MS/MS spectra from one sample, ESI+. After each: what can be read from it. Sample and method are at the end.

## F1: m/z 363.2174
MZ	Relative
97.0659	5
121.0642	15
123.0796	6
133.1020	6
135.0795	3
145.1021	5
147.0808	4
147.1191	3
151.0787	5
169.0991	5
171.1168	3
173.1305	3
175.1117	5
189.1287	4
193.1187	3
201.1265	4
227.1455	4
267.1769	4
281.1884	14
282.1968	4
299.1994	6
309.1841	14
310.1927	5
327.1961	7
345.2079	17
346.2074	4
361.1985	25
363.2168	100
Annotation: Ion formula C21H31O5+; adduct and structure open. This scan alone may not settle the call. Estimated probability 0.97. Retention 5.4 min.
Peak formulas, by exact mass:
363.2168 C21H31O5+ precursor
345.2079 C21H29O4+ (loss of H2O)
327.1961 C21H27O3+ (loss of 2 H2O)
310.1927 C21H26O2+•
309.1841 C21H25O2+ (loss of 3 H2O)
299.1994 C20H27O2+ (loss of CH2O2 + H2O)
282.1968 C20H26O+•
281.1884 C20H25O+ (loss of CH6O4)
267.1769 C19H23O+ (loss of C2H8O4)
201.1265 C14H17O+
189.1287 C13H17O+
175.1117 C12H15O+
171.1168 C13H15+
147.0808 C10H11O+
145.1021 C11H13+
135.0795 C9H11O+
133.1020 C10H13+
123.0796 C8H11O+
121.0642 C8H9O+
97.0659 C6H9O+
Ranked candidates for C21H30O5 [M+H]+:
0.22 18-hydroxycorticosterone, CC12CCC(=O)C=C1CCC1C2C(O)CC2(CO)C(C(=O)CO)CCC12
0.16 Hydrocortisone, CC12CCC(=O)C=C1CCC1C2C(O)CC2(C)C1CCC2(O)C(=O)CO
0.12 17,21-dihydroxy-5beta-pregnane-3,11,20-trione, CC12CCC(=O)CC1CCC1C2C(=O)CC2(C)C1CCC2(O)C(=O)CO
0.08 CC12CCC(=O)C=C1CCC1C2C(=O)CC2(C)C1CCC2(O)C(O)CO
0.05 CC12CCC(=O)C=C1CCC1C2C(O)=CC2(CO)C(C(O)CO)CCC12
0.37 something else

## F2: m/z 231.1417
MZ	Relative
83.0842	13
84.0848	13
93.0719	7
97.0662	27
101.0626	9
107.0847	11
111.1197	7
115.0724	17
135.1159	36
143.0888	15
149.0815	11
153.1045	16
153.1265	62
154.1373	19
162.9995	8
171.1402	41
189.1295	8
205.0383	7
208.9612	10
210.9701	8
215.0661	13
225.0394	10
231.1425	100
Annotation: Best ion formula, uncertain: C12H23O2S+. Retention 5.4 min.

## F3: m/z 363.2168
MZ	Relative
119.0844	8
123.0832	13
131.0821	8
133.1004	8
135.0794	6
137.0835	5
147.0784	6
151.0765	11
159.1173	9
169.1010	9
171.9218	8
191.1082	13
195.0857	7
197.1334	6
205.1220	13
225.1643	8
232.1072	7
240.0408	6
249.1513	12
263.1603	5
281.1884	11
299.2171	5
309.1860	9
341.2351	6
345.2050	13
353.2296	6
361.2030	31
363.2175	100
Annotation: Ion C21H31O5+, likely [M+H]+ of C21H30O5; structure open. Retention 5.4 min.

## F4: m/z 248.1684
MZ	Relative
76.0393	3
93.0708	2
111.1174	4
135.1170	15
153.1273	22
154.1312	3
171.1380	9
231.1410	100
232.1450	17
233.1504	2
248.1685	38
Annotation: Best ion formula, uncertain: C12H26NO2S+. Estimated probability 0.80. Retention 5.4 min.
Peak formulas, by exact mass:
248.1685 C12H26NO2S+ precursor
231.1410 C12H23O2S+ (loss of NH3)
171.1380 C10H19O2+ (loss of C2H7NS)
153.1273 C10H17O+ (loss of C2H9NOS)
135.1170 C10H15+

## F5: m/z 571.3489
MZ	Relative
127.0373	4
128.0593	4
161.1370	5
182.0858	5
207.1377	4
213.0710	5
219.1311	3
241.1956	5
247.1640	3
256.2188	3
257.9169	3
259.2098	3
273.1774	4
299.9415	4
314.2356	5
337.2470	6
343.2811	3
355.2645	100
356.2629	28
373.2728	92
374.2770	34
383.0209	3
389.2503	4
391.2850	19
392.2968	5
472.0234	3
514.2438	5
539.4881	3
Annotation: Ion formula C30H51O10+; adduct and structure open. Retention 5.6 min.

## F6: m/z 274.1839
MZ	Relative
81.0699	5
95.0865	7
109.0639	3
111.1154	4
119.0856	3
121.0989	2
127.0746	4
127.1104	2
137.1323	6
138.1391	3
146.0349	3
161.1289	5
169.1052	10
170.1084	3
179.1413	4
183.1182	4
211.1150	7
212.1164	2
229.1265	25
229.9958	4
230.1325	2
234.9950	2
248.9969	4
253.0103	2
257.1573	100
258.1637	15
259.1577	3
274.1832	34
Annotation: Best ion formula, uncertain: C14H28NO2S+. Estimated probability 0.61. Retention 5.9 min.
Peak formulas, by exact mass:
274.1832 C14H28NO2S+ precursor
257.1573 C14H25O2S+ (loss of NH3)
229.1265 C12H21O2S+ (loss of C2H7N)
211.1150 C12H19OS+ (loss of C2H9NO)
169.1052 C10H17S+
137.1323 C10H17+
127.0746 C7H11O2+
95.0865 C7H11+
81.0699 C6H9+

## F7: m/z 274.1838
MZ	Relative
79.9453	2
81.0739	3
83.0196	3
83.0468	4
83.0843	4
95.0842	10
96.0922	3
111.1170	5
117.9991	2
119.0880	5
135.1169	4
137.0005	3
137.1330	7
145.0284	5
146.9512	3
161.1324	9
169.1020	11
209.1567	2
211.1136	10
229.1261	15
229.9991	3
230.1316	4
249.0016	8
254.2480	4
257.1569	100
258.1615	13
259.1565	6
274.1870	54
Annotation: Formula candidates: C14H28NO2S+, score 0.31. Neutral losses: NH3 to 257.1569, C2H7N to 229.1261. Retention 5.9 min.

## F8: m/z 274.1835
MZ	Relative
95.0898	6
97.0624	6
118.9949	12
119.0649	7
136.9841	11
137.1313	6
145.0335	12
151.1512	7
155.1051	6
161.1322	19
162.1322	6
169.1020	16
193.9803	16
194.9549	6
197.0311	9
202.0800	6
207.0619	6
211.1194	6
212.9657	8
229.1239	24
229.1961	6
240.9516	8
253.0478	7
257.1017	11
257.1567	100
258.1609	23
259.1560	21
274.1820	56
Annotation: Neutral losses: NH3 to 257.1567. Retention 5.9 min.

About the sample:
MS platform: maXis
Run type: pooled QC
Data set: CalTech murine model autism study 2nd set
